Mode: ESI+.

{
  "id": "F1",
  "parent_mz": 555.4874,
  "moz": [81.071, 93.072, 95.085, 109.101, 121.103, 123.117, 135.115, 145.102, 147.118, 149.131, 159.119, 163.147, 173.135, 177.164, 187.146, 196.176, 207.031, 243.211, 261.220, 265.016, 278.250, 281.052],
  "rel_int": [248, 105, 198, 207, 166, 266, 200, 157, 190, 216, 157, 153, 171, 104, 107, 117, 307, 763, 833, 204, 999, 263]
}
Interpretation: Tentative composition C36H63N2O2+. Eluted at 484 s.

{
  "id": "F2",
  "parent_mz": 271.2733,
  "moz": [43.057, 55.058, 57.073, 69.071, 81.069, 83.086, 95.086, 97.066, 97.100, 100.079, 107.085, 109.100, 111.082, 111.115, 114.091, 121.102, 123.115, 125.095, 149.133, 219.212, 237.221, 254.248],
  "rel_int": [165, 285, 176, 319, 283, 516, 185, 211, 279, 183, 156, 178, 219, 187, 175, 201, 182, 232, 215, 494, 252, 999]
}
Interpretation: Tentative composition C16H35N2O+. The call may need more than this one scan. Confidence 0.72. Eluted at 487 s.
Peak assignments: 254.248 C16H32NO+ loss of NH3 | 149.133 C11H17+ | 125.095 C8H13O+ | 121.102 C9H13+ | 114.091 C6H12NO+ | 109.100 C8H13+ | 107.085 C8H11+ | 95.086 C7H11+ | 83.086 C6H11+ | 81.069 C6H9+

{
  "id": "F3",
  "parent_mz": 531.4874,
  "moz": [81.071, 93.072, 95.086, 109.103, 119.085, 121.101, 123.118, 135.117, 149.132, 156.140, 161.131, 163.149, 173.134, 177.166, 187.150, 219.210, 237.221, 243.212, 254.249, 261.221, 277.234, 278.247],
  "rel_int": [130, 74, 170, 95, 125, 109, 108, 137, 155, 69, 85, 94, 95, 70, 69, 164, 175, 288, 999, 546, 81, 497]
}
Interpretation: Tentative formulas, best first: C34H63N2O2+ (score 0.67, explains 79%). If right, neutral C34H62N2O2, [M+H]+. Under C34H63N2O2+: fragment formulas: 278.247 C18H32NO+, 261.221 C18H29O+, 254.249 C16H32NO+, 243.212 C18H27+, 237.221 C16H29O+, 219.210 C16H27+, 163.149 C12H19+, 149.132 C11H17+, 135.117 C10H15+, 123.118 C9H15+, 121.101 C9H13+, 119.085 C9H11+, 95.086 C7H11+, 81.071 C6H9+. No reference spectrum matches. Eluted at 486 s.

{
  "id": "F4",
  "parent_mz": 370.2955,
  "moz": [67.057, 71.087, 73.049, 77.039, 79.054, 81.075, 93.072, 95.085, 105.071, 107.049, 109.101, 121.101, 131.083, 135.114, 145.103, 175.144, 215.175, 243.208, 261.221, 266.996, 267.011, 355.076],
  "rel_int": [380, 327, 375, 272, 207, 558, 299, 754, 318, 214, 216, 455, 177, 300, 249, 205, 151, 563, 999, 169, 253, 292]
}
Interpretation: Composition C21H40NO4+; not identified further. Eluted at 484 s.

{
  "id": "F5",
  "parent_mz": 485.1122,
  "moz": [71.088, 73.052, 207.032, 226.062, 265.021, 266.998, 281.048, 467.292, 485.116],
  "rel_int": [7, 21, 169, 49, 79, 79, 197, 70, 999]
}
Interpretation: Reads as siloxane background ion. Confidence 0.95. Eluted at 484 s.

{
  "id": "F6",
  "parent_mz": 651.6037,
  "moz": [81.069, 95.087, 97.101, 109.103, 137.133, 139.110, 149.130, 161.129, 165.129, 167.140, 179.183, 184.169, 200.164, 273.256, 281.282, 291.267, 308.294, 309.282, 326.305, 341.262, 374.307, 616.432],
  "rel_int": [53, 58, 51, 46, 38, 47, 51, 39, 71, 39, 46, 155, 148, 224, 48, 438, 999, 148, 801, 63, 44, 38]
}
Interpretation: Tentative composition C40H79N2O4+. Confidence 0.84. Eluted at 490 s.
Peak assignments: 326.305 C20H40NO2+ | 308.294 C20H38NO+ | 291.267 C20H35O+ | 273.256 C20H33+ | 200.164 C11H22NO2+ | 184.169 C11H22NO+ | 97.101 C7H13+ | 81.069 C6H9+

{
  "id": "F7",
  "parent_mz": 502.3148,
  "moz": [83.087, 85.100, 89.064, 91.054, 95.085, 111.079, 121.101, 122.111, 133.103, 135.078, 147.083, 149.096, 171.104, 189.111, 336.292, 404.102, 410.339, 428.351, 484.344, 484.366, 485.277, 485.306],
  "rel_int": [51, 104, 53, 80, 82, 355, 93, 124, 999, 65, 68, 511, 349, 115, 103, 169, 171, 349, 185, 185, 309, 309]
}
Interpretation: Tentative composition C29H44NO6+. Eluted at 487 s.

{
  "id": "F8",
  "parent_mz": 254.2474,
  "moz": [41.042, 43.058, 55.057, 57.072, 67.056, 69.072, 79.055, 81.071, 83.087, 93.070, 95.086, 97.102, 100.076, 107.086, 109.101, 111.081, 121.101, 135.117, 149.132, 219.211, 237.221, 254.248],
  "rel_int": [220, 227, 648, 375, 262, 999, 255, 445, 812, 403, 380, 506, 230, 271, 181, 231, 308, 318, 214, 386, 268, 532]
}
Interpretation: Composition C16H32NO+; not identified further. Confidence 1.00. Eluted at 486 s.
Peak assignments: 254.248 precursor | 237.221 C16H29O+ loss of NH3 | 219.211 C16H27+ loss of H2O + NH3 | 135.117 C10H15+ | 121.101 C9H13+ | 111.081 C7H11O+ | 109.101 C8H13+ | 107.086 C8H11+ | 100.076 C5H10NO+ | 97.102 C7H13+ | 95.086 C7H11+ | 93.070 C7H9+ | 83.087 C6H11+ | 79.055 C6H7+

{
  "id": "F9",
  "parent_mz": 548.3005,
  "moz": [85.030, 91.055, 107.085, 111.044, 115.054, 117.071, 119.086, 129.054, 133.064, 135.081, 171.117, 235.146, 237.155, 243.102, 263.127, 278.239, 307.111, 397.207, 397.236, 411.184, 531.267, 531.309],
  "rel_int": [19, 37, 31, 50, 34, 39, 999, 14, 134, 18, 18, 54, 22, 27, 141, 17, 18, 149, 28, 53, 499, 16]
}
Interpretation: C33H42NO6+; most likely C33H38O6 as [M+NH4]+. No structure assigned. Confidence 0.88. Eluted at 485 s.
Peak assignments: 263.127 C15H19O4+ | 133.064 C9H9O+ | 119.086 C9H11+ | 111.044 C6H7O2+

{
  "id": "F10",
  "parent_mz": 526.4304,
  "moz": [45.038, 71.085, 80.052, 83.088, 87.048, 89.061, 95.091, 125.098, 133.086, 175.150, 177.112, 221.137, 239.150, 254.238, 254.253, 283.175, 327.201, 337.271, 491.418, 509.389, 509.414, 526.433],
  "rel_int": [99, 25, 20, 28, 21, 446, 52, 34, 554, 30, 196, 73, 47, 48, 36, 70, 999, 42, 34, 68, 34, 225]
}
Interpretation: C27H60NO8+; most likely C27H56O8 as [M+NH4]+. No structure assigned. Class: Organooxygen compounds. Confidence 0.87. Eluted at 491 s.
Peak assignments: 526.433 precursor | 327.201 C14H31O8+ | 283.175 C12H27O7+ | 239.150 C10H23O6+

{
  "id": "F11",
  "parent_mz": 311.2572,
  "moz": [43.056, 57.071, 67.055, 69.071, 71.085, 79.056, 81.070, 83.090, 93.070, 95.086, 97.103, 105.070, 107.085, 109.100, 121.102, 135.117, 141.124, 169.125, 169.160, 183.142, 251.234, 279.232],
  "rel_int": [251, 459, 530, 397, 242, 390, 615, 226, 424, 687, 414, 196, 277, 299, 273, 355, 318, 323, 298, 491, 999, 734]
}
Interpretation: Composition C19H35O3+; not identified further. Eluted at 490 s.

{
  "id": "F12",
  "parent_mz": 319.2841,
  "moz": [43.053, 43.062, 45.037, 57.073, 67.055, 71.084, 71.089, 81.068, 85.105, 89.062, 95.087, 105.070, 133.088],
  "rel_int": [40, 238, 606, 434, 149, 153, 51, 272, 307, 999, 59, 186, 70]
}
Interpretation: Composition C18H39O4+; not identified further. A better scan would help confirm this. Some main peaks are unassigned, so the spectrum may be mixed. Eluted at 491 s.

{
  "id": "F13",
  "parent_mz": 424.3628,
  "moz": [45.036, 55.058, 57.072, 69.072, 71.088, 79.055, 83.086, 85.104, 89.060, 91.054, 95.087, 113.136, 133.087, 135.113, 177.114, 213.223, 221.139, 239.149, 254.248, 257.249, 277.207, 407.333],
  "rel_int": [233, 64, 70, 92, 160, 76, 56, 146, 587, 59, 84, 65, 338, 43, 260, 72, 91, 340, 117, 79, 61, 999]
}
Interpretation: Composition C22H50NO6+; not identified further. A better scan would help confirm this. Eluted at 486 s.

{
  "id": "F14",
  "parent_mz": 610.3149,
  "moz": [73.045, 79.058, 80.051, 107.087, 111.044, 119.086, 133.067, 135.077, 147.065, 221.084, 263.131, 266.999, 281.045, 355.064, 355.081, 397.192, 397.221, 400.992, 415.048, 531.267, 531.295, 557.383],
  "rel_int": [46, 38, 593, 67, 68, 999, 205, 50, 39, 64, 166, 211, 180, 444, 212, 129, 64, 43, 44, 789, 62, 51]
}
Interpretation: By mass alone: 119.086 C9H11+, 80.051 C5H6N+. Formula: undetermined. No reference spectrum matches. Eluted at 485 s.

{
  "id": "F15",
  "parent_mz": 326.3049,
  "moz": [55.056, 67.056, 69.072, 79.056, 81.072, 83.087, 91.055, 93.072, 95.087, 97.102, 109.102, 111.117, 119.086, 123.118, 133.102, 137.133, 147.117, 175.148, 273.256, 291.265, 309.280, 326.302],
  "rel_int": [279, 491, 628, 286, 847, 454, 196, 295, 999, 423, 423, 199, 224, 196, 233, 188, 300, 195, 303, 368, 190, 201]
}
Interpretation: Composition C20H40NO2+; not identified further. A better scan would help confirm this. Eluted at 487 s.

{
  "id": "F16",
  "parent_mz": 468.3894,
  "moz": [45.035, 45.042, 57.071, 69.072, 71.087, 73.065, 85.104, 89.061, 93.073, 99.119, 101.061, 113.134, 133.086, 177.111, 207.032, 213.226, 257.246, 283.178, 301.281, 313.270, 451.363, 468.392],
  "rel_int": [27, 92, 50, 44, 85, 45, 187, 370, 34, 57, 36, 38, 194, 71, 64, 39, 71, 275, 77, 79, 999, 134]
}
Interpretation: C24H54NO7+; most likely C24H50O7 as [M+NH4]+. No structure assigned. Class: Organooxygen compounds. A better scan would help confirm this. Confidence 0.91. Eluted at 484 s.
Peak assignments: 468.392 precursor | 451.363 C24H51O7+ loss of NH3 | 73.065 C4H9O+ | 57.071 C4H9+
Structure candidates for C24H50O7 [M+NH4]+, most likely first: Hexaethylene glycol monododecyl ether, CCCCCCCCCCCCOCCOCCOCCOCCOCCOCCO: 41% | CCCCCCCCCCC(C)OCCOCCOCCOCCOCCOCCO (in silico): 4% | CCCCCCCC(CCCC)OCCOCCOCCOCCOCCOCCO: 3% | not listed: 52%

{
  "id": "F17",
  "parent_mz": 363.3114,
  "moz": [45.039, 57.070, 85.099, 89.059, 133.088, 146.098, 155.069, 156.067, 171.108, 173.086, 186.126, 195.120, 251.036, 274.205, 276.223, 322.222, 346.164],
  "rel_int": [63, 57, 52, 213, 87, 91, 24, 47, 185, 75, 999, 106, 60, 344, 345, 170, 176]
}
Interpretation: By mass alone: 89.059 C4H9O2+, 57.070 C4H9+. Formula: undetermined. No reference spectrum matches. Eluted at 488 s.

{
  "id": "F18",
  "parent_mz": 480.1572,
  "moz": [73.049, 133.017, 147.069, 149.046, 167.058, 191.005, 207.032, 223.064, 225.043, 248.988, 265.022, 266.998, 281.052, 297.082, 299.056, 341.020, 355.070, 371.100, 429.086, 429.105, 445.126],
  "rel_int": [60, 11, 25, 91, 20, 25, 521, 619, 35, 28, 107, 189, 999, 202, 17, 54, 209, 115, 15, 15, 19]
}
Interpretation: Formula: undetermined. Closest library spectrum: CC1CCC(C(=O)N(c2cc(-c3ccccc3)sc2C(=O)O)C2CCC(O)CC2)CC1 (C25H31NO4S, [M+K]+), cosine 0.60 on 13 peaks; too weak to name it. Eluted at 484 s.

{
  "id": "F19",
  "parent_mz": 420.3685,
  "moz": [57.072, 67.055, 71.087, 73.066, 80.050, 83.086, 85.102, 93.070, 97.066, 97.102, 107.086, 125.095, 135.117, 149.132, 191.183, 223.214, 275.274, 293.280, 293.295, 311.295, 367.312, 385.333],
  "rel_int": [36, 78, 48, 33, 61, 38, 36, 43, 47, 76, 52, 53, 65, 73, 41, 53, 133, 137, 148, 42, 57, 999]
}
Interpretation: Tentatively the lipid MG 20:0;O (C23H46O5, [M+NH4]+). Confidence 0.76. Eluted at 484 s.
Peak assignments: 385.333 C23H45O4+ loss of H2O + NH3 | 311.295 C20H39O2+ | 275.274 C20H35+ | 149.132 C11H17+ | 135.117 C10H15+ | 125.095 C8H13O+ | 107.086 C8H11+ | 97.102 C7H13+ | 93.070 C7H9+ | 67.055 C5H7+

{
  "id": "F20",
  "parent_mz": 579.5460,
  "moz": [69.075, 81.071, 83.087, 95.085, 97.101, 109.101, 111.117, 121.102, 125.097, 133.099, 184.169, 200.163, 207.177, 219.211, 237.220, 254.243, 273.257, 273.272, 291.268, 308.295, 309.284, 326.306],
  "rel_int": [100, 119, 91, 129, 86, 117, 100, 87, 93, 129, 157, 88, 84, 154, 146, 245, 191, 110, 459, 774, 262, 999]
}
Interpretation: Tentative formulas, best first: C36H71N2O3+ (score 0.68, explains 65%). If right, neutral C36H70N2O3, [M+H]+. Under C36H71N2O3+: assigned ions: 326.306 C20H40NO2+, 308.295 C20H38NO+, 291.268 C20H35O+, 273.257 C20H33+, 219.211 C16H27+, 200.163 C11H22NO2+, 184.169 C11H22NO+, 125.097 C8H13O+, 121.102 C9H13+, 111.117 C8H15+, 109.101 C8H13+, 97.101 C7H13+, 95.085 C7H11+. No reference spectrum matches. Eluted at 487 s.

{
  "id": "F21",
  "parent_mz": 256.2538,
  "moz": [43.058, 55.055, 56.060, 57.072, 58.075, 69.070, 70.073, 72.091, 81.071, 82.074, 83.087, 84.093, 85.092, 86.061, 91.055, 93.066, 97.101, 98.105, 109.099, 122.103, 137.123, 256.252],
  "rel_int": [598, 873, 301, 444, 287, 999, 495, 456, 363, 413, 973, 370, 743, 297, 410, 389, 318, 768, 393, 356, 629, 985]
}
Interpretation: By mass alone: 55.055 C4H7+. Formula: undetermined. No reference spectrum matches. Eluted at 487 s.

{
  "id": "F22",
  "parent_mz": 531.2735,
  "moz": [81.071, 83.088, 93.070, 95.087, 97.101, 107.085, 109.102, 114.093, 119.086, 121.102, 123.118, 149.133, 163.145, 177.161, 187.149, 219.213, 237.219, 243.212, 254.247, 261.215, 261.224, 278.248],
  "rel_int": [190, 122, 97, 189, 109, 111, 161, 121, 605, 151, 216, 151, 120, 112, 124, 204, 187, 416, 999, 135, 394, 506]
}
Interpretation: Tentative composition C33H39O6+. This ion alone may not settle the call. Eluted at 485 s.

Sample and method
Source given for the study: unidentified soil organisms
Instrument: TripleTOF 5600
Sample: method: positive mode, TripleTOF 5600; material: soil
Title: Nitrogen deposition soil samples
Keywords: untargeted soil metabolomics
Repository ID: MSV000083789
